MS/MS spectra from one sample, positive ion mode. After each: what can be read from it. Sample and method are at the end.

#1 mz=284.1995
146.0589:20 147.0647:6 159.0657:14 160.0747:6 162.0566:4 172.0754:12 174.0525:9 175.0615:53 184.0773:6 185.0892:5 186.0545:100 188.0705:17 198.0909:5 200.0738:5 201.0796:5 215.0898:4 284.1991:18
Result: Reads as calcium adduct ion (CaC13H30N3O+). Observed at 4.8 min.

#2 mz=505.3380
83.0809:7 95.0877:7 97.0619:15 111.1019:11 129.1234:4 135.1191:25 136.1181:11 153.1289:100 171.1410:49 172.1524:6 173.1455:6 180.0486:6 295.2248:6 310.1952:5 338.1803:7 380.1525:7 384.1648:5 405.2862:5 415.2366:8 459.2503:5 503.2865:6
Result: Tentative composition C26H49O9+. A better scan would help confirm this. Much of the strong signal is not assigned to this ion. Observed at 4.8 min.

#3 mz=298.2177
159.0680:60 160.0718:7 172.0760:54[C11H10NO+] 173.0816:11 183.0658:3 184.0752:5[C12H10NO+] 186.0928:5[C12H12NO+] 198.0918:5[C13H12NO+] 210.0925:3 296.2001:11 298.2182:100[C20H28NO+ precursor]
Result: Tentatively CCCCCCCCC=CCc1cc(=O)c2ccccc2[nH]1 or a related isomer (C20H27NO, [M+H]+). Class: Quinolines and derivatives. Observed at 4.8 min.
Possible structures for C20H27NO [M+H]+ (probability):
  0.52 CCCCCCCCC=CCc1cc(=O)c2ccccc2[nH]1
  0.06 2-[(E)-dec-1-enyl]-1-methylquinolin-4-one, CCCCCCCCC=Cc1cc(=O)c2ccccc2n1C
  0.04 2-octyl-1-prop-1-enylquinolin-4-one, CC=Cn1c(CCCCCCCC)cc(=O)c2ccccc21
  0.38 something else

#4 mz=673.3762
169.0427:4 187.0571:4[C6H12NaO5+] 203.0092:3 211.1336:14[C12H19O3+] 214.9685:5[C3H3O11+] 240.0918:3 263.0454:9 303.3187:4 315.1020:39 329.1227:4 357.1897:5 373.1513:4 375.2350:4 381.2595:61 382.2667:17 383.2504:5 386.2795:4 391.1682:7 423.2542:3[C20H39O9+] 460.7957:5 503.2460:38 504.2506:7 505.3054:3[C25H45O10+] 527.3122:33[C24H47O12+] 528.3200:4 543.1862:4 574.0062:4 673.3774:100[C32H58NaO13+ precursor]
Result: Tentatively Rha-Rha-C10-C10, CCCCCCCC(CC(=O)O)OC(=O)CC(CCCCCCC)OC1OC(C)C(O)C(O)C1OC1OC(C)C(O)C(O)C1O or a related isomer (C32H58O13, [M+Na]+). Observed at 4.8 min.
Possible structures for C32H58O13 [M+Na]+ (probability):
  0.63 Rha-Rha-C10-C10, CCCCCCCC(CC(=O)O)OC(=O)CC(CCCCCCC)OC1OC(C)C(O)C(O)C1OC1OC(C)C(O)C(O)C1O
  0.06 CCCCCCCC(CC(=O)O)OC(=O)CC(CCCCCCC)OC1OC(C)C(O)C(OC2OC(C)C(O)C(O)C2O)C1O
  0.05 CCCCCCCC(CC(=O)O)OC(=O)CC(CCCCCCC)OC1(OC2OC(C)C(O)C(O)C2O)COC(C)C(O)C1O
  0.04 CCCCCC(C)C(CC(=O)O)OC(=O)CC(OC1OC(C)C(O)C(O)C1OC1OC(C)C(O)C(O)C1O)C(C)CCCCC
  0.22 something else

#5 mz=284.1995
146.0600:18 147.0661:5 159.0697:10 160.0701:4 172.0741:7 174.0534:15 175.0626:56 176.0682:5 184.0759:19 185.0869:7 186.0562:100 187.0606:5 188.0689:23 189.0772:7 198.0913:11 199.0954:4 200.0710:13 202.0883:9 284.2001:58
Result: Reads as calcium adduct ion (CaC13H30N3O+). Observed at 4.8 min.

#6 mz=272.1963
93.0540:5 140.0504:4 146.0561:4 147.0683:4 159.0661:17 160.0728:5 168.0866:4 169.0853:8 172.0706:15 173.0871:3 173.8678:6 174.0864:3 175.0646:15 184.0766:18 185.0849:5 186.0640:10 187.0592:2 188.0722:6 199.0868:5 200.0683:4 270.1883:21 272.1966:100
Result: Reads as magnesium adduct ion (MgC13H27N3Na+). A better scan would help confirm this. Observed at 4.8 min.

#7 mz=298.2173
158.0587:3[C10H8NO+] 159.0688:42 160.0726:5 172.0761:50[C11H10NO+] 173.0810:12 184.0750:6[C12H10NO+] 185.0838:2 186.0904:3[C12H12NO+] 198.0911:4[C13H12NO+] 199.0949:2 210.0919:2 296.1984:5 298.2175:100[C20H28NO+ precursor]
Result: Tentatively CCCCCCCCC=CCc1cc(=O)c2ccccc2[nH]1 or a related isomer (C20H27NO, [M+H]+). Observed at 4.8 min.
Possible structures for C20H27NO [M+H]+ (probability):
  0.52 CCCCCCCCC=CCc1cc(=O)c2ccccc2[nH]1
  0.06 2-[(E)-dec-1-enyl]-1-methylquinolin-4-one, CCCCCCCCC=Cc1cc(=O)c2ccccc2n1C
  0.04 2-octyl-1-prop-1-enylquinolin-4-one, CC=Cn1c(CCCCCCCC)cc(=O)c2ccccc21
  0.38 something else

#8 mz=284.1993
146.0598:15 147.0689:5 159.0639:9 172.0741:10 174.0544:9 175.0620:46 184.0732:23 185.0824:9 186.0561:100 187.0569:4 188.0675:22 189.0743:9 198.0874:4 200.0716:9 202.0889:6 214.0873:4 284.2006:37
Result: Reads as calcium adduct ion (CaC13H30N3O+). Observed at 4.8 min.

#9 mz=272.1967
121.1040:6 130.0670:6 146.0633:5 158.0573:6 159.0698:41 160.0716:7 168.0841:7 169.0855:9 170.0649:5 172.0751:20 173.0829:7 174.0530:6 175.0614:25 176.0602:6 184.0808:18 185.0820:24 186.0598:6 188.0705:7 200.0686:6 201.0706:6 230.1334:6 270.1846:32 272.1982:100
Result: Reads as magnesium adduct ion (MgC13H27N3Na+). A better scan would help confirm this. Observed at 4.8 min.

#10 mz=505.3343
93.0695:8[C7H9+] 97.0621:10 109.1067:12 135.1179:41[C10H15+] 136.1184:9 153.1277:100[C10H17O+] 154.1270:8 171.1368:38[C10H19O2+] 189.1503:7[C10H21O3+] 219.0534:8 225.0179:6 289.2002:7[C15H29O5+] 298.2127:5 316.1178:7 405.3515:6 503.2735:6
Result: Tentatively Rha-C10-C10, CCCCCCCC(CC(=O)O)OC(=O)CC(CCCCCCC)OC1OC(C)C(O)C(O)C1O or a related isomer (C26H48O9, [M+H]+). Observed at 4.8 min.
Possible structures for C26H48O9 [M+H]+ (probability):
  0.69 Rha-C10-C10, CCCCCCCC(CC(=O)O)OC(=O)CC(CCCCCCC)OC1OC(C)C(O)C(O)C1O
  0.31 something else

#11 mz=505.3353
73.0237:5 85.0269:5[C4H5O2+] 87.0428:6[C4H7O2+] 110.9721:6 111.1198:6 135.1174:10[C10H15+] 148.0750:4 153.1262:100[C10H17O+] 154.1244:12 171.1351:30 172.1511:6 189.1501:10[C10H21O3+] 319.2190:5 459.2581:7
Result: Likely Rha-C10-C10, CCCCCCCC(CC(=O)O)OC(=O)CC(CCCCCCC)OC1OC(C)C(O)C(O)C1O or a close isomer (C26H48O9, [M+H]+). A better scan would help confirm this. Observed at 4.9 min.
Possible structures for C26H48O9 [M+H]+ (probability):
  0.75 Rha-C10-C10, CCCCCCCC(CC(=O)O)OC(=O)CC(CCCCCCC)OC1OC(C)C(O)C(O)C1O
  0.25 something else

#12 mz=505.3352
97.0648:7[C6H9O+] 101.0585:5[C5H9O2+] 107.0855:8[C8H11+] 109.1067:7 110.1076:4 111.1164:14[C8H15+] 135.1176:43[C10H15+] 153.1266:100[C10H17O+] 154.1338:10 161.0928:4 171.1397:24[C10H19O2+] 323.2863:6 449.3203:4
Result: Likely Rha-C10-C10, CCCCCCCC(CC(=O)O)OC(=O)CC(CCCCCCC)OC1OC(C)C(O)C(O)C1O or a close isomer (C26H48O9, [M+H]+). Observed at 4.9 min.
Possible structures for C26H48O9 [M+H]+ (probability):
  0.78 Rha-C10-C10, CCCCCCCC(CC(=O)O)OC(=O)CC(CCCCCCC)OC1OC(C)C(O)C(O)C1O
  0.22 something else

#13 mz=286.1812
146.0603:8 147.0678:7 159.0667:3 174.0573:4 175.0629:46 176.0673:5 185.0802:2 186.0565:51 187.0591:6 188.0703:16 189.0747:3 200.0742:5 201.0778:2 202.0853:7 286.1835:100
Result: Reads as calcium adduct ion (CaC15H29NNa+). Observed at 4.9 min.

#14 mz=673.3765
169.0504:4[C8H9O4+] 187.0559:3 211.1327:16 315.1083:54 316.1197:6 333.1124:15 381.2599:79 382.2629:15 503.2470:24 504.2505:11 527.3234:23 528.3232:8 673.3785:100[C32H58NaO13+ precursor]
Result: Tentatively Rha-Rha-C10-C10, CCCCCCCC(CC(=O)O)OC(=O)CC(CCCCCCC)OC1OC(C)C(O)C(O)C1OC1OC(C)C(O)C(O)C1O or a related isomer (C32H58O13, [M+Na]+). Class: Fatty Acyls. Observed at 4.9 min.
Possible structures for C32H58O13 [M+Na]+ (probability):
  0.65 Rha-Rha-C10-C10, CCCCCCCC(CC(=O)O)OC(=O)CC(CCCCCCC)OC1OC(C)C(O)C(O)C1OC1OC(C)C(O)C(O)C1O
  0.06 CCCCCCCC(CC(=O)O)OC(=O)CC(CCCCCCC)OC1OC(C)C(O)C(OC2OC(C)C(O)C(O)C2O)C1O
  0.05 CCCCCCCC(CC(=O)O)OC(=O)CC(CCCCCCC)OC1(OC2OC(C)C(O)C(O)C2O)COC(C)C(O)C1O
  0.04 CCCCCC(C)C(CC(=O)O)OC(=O)CC(OC1OC(C)C(O)C(O)C1OC1OC(C)C(O)C(O)C1O)C(C)CCCCC
  0.20 something else

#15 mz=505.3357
85.0270:5[C4H5O2+] 95.0839:7[C7H11+] 97.0622:6 135.1164:13[C10H15+] 136.1185:7 144.0464:5 146.0192:4 153.1274:100[C10H17O+] 171.1372:29[C10H19O2+] 228.0111:4
Result: Likely Rha-C10-C10, CCCCCCCC(CC(=O)O)OC(=O)CC(CCCCCCC)OC1OC(C)C(O)C(O)C1O or a close isomer (C26H48O9, [M+H]+). Class: Fatty Acyls. Observed at 4.9 min.
Possible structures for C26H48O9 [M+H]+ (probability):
  0.75 Rha-C10-C10, CCCCCCCC(CC(=O)O)OC(=O)CC(CCCCCCC)OC1OC(C)C(O)C(O)C1O
  0.25 something else

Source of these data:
Species: Pseudomonas aeruginosa
Instrument: microTOF LC
Strain: PA14
Genotype: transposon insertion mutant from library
Extract: ethyl acetate/methanol
Title: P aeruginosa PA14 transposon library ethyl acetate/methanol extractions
